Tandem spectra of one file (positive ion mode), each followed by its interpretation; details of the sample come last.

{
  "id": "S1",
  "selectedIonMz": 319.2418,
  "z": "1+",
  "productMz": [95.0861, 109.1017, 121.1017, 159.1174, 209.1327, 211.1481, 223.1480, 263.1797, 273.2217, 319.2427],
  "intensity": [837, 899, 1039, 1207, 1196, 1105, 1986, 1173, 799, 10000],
  "assignment": ["C7H11+", "C8H13+", "C9H13+", "C12H15+", "C16H17+", "C16H19+", "C17H19+ (loss of C7H12)", "C20H23+ (loss of C4H8)", "", "precursor"]
}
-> Best ion formula, uncertain: C24H31+. Estimated probability 0.77. tR 5.3 min.

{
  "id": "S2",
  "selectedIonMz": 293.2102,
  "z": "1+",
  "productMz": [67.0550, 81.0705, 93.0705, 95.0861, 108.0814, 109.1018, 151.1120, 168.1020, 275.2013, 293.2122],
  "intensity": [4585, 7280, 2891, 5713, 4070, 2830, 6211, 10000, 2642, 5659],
  "assignment": ["C5H7+", "C6H9+", "C7H9+", "C7H11+", "", "C8H13+", "C10H15O+", "", "C18H27O2+ (loss of H2O)", "precursor"]
}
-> Composition C18H29O3+; not identified further. Likely class: Fatty Acyls. Estimated probability 1.00. tR 5.3 min.

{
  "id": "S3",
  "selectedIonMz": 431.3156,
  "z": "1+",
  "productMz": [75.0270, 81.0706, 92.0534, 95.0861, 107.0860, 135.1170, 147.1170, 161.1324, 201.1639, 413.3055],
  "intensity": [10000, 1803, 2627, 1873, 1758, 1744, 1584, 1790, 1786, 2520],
  "assignment": ["", "C6H9+", "", "C7H11+", "C8H11+", "C10H15+", "C11H15+", "C12H17+", "C15H21+", "C27H41O3+ (loss of H2O)"]
}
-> Best ion formula, uncertain: C27H43O4+. Estimated probability 0.78. tR 5.3 min.
Chance of each structure for C27H46O6 [M+H-2H2O]+: CC(CCC(=O)OCC(O)CO)C1CCC2C3C(O)CC4CC(O)CCC4(C)C3CCC12C (in silico) 0.06 | CC(CCC(=O)OCC(O)CO)C1CCC2C3CC(O)C4CC(O)CCC4(C)C3CCC12C (in silico) 0.04 | not listed 0.90

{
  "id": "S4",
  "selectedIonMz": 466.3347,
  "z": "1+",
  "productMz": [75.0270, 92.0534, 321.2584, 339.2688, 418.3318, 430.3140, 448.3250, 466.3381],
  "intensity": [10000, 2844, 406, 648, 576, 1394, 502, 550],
  "assignment": ["C3H7S+", "C3H10NS+", "C24H33+", "C24H35O+", "C26H44NO3+ (loss of CH4S)", "C27H44NOS+ (loss of 2 H2O)", "C27H46NO2S+ (loss of H2O)", "precursor"]
}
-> C27H48NO3S+; most likely C27H47NO3S as [M+H]+. No structure assigned. Likely class: Steroids and steroid derivatives. Estimated probability 0.83. tR 5.3 min.
Chance of each structure for C27H47NO3S [M+H]+: CSCCNC(=O)CCC(C)C1CCC2C3CCC4CC(O)CCC4(C)C3CC(O)C12C 0.16 | CSCCNC(=O)CCC(C)C1CCC2C3C(O)CC4CC(O)CCC4(C)C3CCC12C 0.11 | CSCCNC(=O)CCC(C)C1CCC2C3CC(O)C4CC(O)CCC4(C)C3CCC12C (in silico) 0.03 | not listed 0.70

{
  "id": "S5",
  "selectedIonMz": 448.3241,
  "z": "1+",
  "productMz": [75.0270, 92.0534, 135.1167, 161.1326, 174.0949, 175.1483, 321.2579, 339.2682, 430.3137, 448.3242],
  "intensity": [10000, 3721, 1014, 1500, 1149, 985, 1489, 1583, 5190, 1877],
  "assignment": ["C3H7S+", "C3H10NS+", "C10H15+", "C12H17+", "C8H16NOS+", "C13H19+", "C24H33+", "C24H35O+", "C27H44NOS+ (loss of H2O)", "precursor"]
}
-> Best ion formula, uncertain: C27H46NO2S+. Estimated probability 0.84. tR 5.3 min.

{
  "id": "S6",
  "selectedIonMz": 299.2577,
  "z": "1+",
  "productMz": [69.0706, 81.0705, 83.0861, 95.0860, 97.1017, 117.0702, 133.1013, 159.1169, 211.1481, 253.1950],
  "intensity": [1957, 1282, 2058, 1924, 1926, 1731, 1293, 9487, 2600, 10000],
  "assignment": ["C5H9+", "C6H9+", "C6H11+", "C7H11+", "C7H13+", "C9H9+", "C10H13+", "C12H15+", "", ""]
}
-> Best ion formula, uncertain: C18H35O3+. Estimated probability 0.89. tR 5.4 min.
Chance of each structure for C18H34O3 [M+H]+: FA 18:1+1O, CCCCCCCCC1OC1CCCCCCCC(=O)O 0.07 | not listed 0.93

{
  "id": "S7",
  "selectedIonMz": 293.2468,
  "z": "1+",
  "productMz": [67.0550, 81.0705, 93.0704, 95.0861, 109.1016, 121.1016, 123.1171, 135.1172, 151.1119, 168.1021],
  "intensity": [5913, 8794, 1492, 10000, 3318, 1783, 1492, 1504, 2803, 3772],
  "assignment": ["C5H7+", "C6H9+", "C7H9+", "C7H11+", "C8H13+", "C9H13+", "C9H15+", "C10H15+", "C10H15O+", ""]
}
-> A weak lead: FA 18:3 methyl ester, C19H32O2, [M+H]+. Estimated probability 0.57. tR 5.4 min.

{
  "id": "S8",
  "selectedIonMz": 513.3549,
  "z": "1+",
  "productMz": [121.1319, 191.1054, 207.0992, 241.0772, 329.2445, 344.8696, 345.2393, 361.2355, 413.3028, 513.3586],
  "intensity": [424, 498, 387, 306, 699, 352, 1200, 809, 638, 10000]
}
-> C30H50NaO5+; most likely C30H50O5 as [M+Na]+. No structure assigned. tR 5.4 min.

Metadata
Species: Rattus norvegicus
Mass spectrometer: Q Exactive
Run details: treatment: control diet; method: C18 reverse phase, positive mode, Q Exactive; material: feces; strain: Sprague Dawley; extract: methanol-water methanol-water (1:1); time: time point 2; latitude and longitude as deposited: 42.06 N, 87.67 W
Dataset: ONR Primary - Stool and Plasma
